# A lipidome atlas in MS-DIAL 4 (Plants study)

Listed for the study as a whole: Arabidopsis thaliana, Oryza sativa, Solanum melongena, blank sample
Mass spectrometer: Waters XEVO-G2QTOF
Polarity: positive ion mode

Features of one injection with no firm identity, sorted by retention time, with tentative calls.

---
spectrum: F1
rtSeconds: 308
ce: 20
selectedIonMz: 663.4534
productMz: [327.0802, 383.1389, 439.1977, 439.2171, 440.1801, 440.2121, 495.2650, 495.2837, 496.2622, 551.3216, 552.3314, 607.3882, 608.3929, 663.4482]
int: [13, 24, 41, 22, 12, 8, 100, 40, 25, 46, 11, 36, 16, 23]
Likely Tris(2,4-di-tert-butylphenyl)phosphate, CC(C)(C)c1ccc(OP(=O)(Oc2ccc(C(C)(C)C)cc2C(C)(C)C)Oc2ccc(C(C)(C)C)cc2C(C)(C)C)c(C(C)(C)C)c1 (C42H63O4P, [M+H]+).

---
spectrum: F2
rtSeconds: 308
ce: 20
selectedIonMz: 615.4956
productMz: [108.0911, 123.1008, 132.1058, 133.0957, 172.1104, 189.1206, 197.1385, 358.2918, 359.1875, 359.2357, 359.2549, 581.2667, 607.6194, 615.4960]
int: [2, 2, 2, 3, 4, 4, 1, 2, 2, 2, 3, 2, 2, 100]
Ion formula C37H68NaO5+; adduct and structure open. This ion alone may not settle the call.

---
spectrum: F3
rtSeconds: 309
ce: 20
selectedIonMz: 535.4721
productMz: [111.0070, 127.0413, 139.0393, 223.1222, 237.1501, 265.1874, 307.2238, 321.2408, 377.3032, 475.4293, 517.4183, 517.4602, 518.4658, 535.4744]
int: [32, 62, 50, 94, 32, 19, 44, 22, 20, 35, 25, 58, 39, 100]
Best ion formula, uncertain: C34H63O4+. This scan alone may not settle the call.
